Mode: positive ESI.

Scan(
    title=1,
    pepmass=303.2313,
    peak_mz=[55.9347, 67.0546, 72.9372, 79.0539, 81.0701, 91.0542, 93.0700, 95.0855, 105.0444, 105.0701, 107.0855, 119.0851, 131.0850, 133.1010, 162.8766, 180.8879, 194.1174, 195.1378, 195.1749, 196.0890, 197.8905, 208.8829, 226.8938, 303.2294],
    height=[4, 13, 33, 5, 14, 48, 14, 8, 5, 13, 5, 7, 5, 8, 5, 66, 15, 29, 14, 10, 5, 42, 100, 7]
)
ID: Ion formula probably C20H31O2+. Much of the strong signal is not assigned to this ion.

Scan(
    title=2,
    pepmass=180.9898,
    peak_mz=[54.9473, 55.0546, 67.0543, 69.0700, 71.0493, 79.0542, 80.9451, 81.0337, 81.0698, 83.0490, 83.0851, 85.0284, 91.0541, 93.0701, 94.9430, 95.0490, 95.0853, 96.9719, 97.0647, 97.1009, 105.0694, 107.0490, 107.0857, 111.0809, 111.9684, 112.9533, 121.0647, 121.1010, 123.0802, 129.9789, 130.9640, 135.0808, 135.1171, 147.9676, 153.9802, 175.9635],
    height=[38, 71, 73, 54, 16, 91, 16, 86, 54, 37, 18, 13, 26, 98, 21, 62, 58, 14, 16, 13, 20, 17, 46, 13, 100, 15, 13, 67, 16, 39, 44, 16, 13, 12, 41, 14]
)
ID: Precursor loses HCN to 153.9802. Fragments with one fitting formula: 85.0284 C4H5O2+.

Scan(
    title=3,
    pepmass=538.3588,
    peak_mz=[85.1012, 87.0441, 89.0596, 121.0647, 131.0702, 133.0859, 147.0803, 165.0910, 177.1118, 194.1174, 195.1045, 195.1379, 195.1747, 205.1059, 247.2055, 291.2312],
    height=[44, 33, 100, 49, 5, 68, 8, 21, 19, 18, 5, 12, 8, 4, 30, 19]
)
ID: Formula candidates: C26H52NO10+ (score 0.80, explains 93%). Top candidate: [M+NH4]+ of C26H48O10. If C26H52NO10+: fragment formulas: 291.2312 C19H31O2+, 247.2055 C17H27O+, 195.1747 C13H23O+, 195.1379 C12H19O2+, 194.1174 C11H16NO2+, 177.1118 C8H17O4+, 165.0910 C10H13O2+, 147.0803 C10H11O+, 133.0859 C6H13O3+, 131.0702 C6H11O3+, 121.0647 C8H9O+, 89.0596 C4H9O2+, 87.0441 C4H7O2+, 85.1012 C6H13+.

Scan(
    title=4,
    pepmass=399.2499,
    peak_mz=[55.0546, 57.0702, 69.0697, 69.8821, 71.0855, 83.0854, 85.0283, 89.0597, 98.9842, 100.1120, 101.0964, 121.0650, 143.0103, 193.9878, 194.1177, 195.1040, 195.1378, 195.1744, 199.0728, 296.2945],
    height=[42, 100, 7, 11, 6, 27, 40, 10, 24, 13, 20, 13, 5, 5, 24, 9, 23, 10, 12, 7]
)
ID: [M+H]+ of C18H39O7P, probably Tri(butoxyethyl)phosphate, CCCCOCCOP(=O)(OCCOCCCC)OCCOCCCC.
Possible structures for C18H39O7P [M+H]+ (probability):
- Tri(butoxyethyl)phosphate, CCCCOCCOP(=O)(OCCOCCCC)OCCOCCCC 0.80
- tris[2-(2-methylpropoxy)ethyl] phosphate, CC(C)COCCOP(=O)(OCCOCC(C)C)OCCOCC(C)C 0.05
- none of these 0.15
Fragment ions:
- 55.0546 C4H7+
- 57.0702 C4H9+ from *CCCC
- 69.0697 C5H9+
- 71.0855 C5H11+
- 83.0854 C6H11+
- 85.0283 C4H5O2+
- 89.0597 C4H9O2+
- 98.9842 H4O4P+
- 101.0964 C6H13O+ from *CCOCCCC
- 121.0650 C8H9O+
- 143.0103 C2H8O5P+
- 195.1378 C12H19O2+
- 195.1744 C13H23O+
- 199.0728 C6H16O5P+

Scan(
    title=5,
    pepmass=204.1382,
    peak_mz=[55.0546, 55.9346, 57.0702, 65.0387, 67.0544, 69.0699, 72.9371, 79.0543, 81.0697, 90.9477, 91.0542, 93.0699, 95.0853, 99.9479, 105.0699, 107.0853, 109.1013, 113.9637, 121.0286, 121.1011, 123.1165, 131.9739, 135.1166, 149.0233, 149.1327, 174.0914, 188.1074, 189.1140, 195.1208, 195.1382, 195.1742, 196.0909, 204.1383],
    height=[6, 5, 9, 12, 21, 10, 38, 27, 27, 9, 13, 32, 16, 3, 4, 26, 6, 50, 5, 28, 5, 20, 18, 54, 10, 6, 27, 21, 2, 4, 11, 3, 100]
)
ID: Ion formula probably C13H18NO+.
Fragment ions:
- 55.0546 C4H7+
- 57.0702 C4H9+
- 65.0387 C5H5+
- 67.0544 C5H7+
- 69.0699 C5H9+
- 79.0543 C6H7+
- 81.0697 C6H9+
- 91.0542 C7H7+
- 93.0699 C7H9+
- 95.0853 C7H11+
- 105.0699 C8H9+
- 107.0853 C8H11+
- 109.1013 C8H13+
- 121.1011 C9H13+
- 123.1165 C9H15+
- 135.1166 C10H15+
- 149.1327 C11H17+
- 174.0914 C11H12NO+
- 188.1074 C12H14NO+
- 189.1140 C12H15NO+•
- 204.1383 C13H18NO+ (precursor)

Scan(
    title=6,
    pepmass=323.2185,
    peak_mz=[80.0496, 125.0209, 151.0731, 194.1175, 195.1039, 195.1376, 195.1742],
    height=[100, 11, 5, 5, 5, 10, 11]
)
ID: Fragments with one fitting formula: 80.0496 C5H6N+.

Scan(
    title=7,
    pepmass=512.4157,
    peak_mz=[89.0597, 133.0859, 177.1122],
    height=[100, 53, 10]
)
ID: Tentatively Dodecylheptaglycol, CCCCCCCCCCCCOCCOCCOCCOCCOCCOCCOCCO or a related isomer (C26H54O8, [M+NH4]+). Likely class: Organooxygen compounds.
Possible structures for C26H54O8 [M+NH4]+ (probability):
- Dodecylheptaglycol, CCCCCCCCCCCCOCCOCCOCCOCCOCCOCCOCCO 0.56
- none of these 0.44
Fragment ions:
- 89.0597 C4H9O2+
- 133.0859 C6H13O3+
- 177.1122 C8H17O4+

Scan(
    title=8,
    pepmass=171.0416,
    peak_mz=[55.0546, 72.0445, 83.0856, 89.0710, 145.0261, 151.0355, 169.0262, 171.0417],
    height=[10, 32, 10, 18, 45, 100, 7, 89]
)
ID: Precursor loses HF to 151.0355. Fragments with one fitting formula: 89.0710 C3H9N2O+, 72.0445 C3H6NO+.

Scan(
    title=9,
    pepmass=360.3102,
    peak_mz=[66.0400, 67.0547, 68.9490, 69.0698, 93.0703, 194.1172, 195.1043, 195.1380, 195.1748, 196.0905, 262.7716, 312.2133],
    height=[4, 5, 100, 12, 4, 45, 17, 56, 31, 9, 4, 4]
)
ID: Fragments with one fitting formula: 69.0698 C5H9+, 67.0547 C5H7+.

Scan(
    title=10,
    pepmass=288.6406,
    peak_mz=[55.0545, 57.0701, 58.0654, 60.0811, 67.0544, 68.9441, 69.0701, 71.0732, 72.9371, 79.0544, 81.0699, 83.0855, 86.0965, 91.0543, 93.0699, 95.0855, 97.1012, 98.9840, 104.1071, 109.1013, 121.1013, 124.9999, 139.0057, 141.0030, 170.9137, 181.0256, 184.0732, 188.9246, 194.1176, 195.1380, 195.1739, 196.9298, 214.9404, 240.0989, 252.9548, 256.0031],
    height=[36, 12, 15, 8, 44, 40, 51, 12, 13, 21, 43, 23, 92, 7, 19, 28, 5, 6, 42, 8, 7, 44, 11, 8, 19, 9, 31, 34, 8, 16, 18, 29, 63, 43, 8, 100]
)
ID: Fragments with one fitting formula: 86.0965 C5H12N+, 83.0855 C6H11+, 81.0699 C6H9+, 79.0544 C6H7+, 69.0701 C5H9+, 67.0544 C5H7+, 60.0811 C3H10N+, 58.0654 C3H8N+, 57.0701 C4H9+, 55.0545 C4H7+.

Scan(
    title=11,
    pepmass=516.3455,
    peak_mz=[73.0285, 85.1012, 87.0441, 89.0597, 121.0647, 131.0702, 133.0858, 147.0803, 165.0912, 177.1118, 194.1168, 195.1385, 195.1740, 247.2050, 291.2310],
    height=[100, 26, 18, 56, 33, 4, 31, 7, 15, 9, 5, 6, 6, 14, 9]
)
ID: Formula candidates: C27H51NO6P+ (score 0.53, explains 97%). Top candidate: [M+H]+ of C27H50NO6P. If C27H51NO6P+: peaks explained: 291.2310 C19H31O2+, 247.2050 C17H27O+, 195.1740 C13H23O+, 195.1385 C12H19O2+, 194.1168 C11H16NO2+, 165.0912 C10H13O2+, 147.0803 C10H11O+, 131.0702 C6H11O3+, 121.0647 C8H9O+, 87.0441 C4H7O2+, 85.1012 C6H13+, 73.0285 C3H5O2+.

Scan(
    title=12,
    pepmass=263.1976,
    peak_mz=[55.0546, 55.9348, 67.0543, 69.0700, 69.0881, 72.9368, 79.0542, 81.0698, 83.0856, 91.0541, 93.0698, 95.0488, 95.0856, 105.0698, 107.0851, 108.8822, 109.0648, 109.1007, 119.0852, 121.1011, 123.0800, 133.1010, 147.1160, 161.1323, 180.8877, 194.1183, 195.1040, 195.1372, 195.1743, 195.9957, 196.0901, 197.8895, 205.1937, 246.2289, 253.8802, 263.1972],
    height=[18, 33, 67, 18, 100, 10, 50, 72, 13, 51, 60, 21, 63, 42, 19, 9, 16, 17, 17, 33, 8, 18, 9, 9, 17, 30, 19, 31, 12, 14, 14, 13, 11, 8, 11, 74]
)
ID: Ion formula probably C12H27N2O4+. This spectrum alone may not be enough to confirm it.
Possible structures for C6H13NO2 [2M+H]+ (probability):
- Leucine, CC(C)CC(N)C(=O)O 0.30
- Isoleucine, CCC(C)C(N)C(=O)O 0.09
- Norleucine, CCCCC(N)C(=O)O 0.03
- none of these 0.58
Fragment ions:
- 55.0546 C4H7+
- 67.0543 C5H7+
- 69.0700 C5H9+
- 79.0542 C6H7+
- 81.0698 C6H9+
- 83.0856 C6H11+
- 91.0541 C7H7+
- 93.0698 C7H9+
- 95.0488 C6H7O+
- 95.0856 C7H11+
- 105.0698 C8H9+
- 107.0851 C8H11+
- 109.0648 C7H9O+
- 109.1007 C8H13+
- 119.0852 C9H11+
- 121.1011 C9H13+
- 123.0800 C8H11O+
- 133.1010 C10H13+
- 147.1160 C11H15+
- 263.1972 C12H27N2O4+ (precursor)

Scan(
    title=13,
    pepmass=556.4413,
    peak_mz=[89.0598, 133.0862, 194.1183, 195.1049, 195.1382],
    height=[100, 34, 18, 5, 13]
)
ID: C28H62NO9+; most likely C28H58O9 as [M+NH4]+. No structure assigned. Likely class: Organooxygen compounds.
Possible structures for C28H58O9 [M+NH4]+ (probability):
- Octaethylene glycol monododecyl ether, CCCCCCCCCCCCOCCOCCOCCOCCOCCOCCOCCOCCO 0.46
- CCCCCCOCCOCCOCCOCCOCCOCCOCCOCCOCCCCCC 0.13
- CCCCCCCOCCOCCOCCOCCOCCOCCOCCOCCOCCCCC 0.08
- none of these 0.33
Fragment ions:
- 89.0598 C4H9O2+
- 133.0862 C6H13O3+
- 194.1183 C11H16NO2+
- 195.1382 C12H19O2+

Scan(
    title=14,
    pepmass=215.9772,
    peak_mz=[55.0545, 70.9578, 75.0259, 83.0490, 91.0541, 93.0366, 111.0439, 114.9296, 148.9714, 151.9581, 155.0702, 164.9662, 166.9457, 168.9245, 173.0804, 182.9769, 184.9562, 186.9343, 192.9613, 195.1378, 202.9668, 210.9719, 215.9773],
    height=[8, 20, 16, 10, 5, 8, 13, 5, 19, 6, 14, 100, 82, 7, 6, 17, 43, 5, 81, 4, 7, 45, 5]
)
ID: Reads as inorganic or metal-containing ion.

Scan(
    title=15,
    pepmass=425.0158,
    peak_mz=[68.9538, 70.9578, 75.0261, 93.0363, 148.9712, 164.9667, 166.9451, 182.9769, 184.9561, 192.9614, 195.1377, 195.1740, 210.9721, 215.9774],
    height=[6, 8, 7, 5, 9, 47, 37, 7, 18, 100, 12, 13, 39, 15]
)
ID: Reads as inorganic or metal-containing ion.

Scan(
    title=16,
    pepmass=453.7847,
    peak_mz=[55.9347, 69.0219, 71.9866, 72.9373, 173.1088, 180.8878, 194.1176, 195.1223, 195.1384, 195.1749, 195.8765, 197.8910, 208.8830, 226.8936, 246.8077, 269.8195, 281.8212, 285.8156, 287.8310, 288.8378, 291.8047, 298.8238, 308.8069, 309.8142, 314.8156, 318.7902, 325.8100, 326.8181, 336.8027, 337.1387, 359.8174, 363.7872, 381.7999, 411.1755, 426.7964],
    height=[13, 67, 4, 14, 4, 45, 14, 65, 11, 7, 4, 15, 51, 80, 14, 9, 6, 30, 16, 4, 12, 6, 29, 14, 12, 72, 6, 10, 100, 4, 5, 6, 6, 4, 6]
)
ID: Reads as inorganic or metal-containing ion.
